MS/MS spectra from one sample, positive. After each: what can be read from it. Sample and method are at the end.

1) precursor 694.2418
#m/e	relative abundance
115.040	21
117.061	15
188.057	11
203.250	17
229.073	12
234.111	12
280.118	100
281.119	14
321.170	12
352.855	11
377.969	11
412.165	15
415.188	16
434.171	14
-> Fragments with one fitting formula: 115.040 C5H7O3+. It comes off at 86 s.

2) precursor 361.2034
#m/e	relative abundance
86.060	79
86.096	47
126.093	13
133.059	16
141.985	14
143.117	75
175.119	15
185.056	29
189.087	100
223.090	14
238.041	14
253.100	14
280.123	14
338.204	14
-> Fragments with one fitting formula: 86.096 C5H12N+, 86.060 C4H8NO+. Often a marker: 86.096 (leucine or isoleucine immonium); isomers are possible. It comes off at 90 s.

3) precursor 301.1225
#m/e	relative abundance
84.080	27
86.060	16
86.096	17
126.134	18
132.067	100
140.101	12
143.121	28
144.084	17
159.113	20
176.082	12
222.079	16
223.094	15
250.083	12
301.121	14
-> Fragments with one fitting formula: 132.067 C5H10NO3+, 86.096 C5H12N+, 86.060 C4H8NO+, 84.080 C5H10N+. Often a marker: 86.096 (leucine or isoleucine immonium), 84.080 (lysine or pipecolate immonium); isomers are possible. It comes off at 103 s.

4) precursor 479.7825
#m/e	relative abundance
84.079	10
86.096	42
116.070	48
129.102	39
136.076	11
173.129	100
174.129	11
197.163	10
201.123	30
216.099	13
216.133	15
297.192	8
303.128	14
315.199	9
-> Fragments with one fitting formula: 116.070 C5H10NO2+, 86.096 C5H12N+. Often a marker: 86.096 (leucine or isoleucine immonium); isomers are possible. It comes off at 145 s.

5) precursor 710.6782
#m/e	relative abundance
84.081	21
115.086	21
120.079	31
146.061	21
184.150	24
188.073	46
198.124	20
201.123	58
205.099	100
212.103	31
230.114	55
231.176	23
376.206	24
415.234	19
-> Fragments with one fitting formula: 115.086 C5H11N2O+, 84.081 C5H10N+. Often a marker: 84.081 (lysine or pipecolate immonium); isomers are possible. It comes off at 179 s.

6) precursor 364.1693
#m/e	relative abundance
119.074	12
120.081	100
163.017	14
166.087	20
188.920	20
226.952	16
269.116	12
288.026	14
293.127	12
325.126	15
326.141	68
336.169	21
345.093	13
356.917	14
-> Fragments with one fitting formula: 120.081 C8H10N+. Often a marker: 120.081 (phenylalanine immonium); isomers are possible. It comes off at 213 s.

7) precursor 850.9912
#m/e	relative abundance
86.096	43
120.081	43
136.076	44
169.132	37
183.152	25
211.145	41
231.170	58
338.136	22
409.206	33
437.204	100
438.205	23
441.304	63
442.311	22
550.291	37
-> Fragments with one fitting formula: 136.076 C8H10NO+, 120.081 C8H10N+, 86.096 C5H12N+. Often a marker: 136.076 (tyrosine immonium), 120.081 (phenylalanine immonium), 86.096 (leucine or isoleucine immonium); isomers are possible. It comes off at 225 s.

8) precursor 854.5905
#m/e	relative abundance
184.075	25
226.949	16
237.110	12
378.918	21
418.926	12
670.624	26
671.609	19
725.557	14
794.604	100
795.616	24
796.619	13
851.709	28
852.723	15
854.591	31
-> A weak lead: PS 41:4, C47H84NO10P, [M+H]+. It comes off at 394 s.

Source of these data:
Species: Porphyromonas sp. oral taxon 278
MS platform: maXis
Medium: fecal culture medium with bile salts
Extract: methanol
Method: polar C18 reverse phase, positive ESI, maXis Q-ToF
Strain: Porphyromonas sp. W7784
Time: 72 h anaerobic incubation
Material: bacterial culture
Title: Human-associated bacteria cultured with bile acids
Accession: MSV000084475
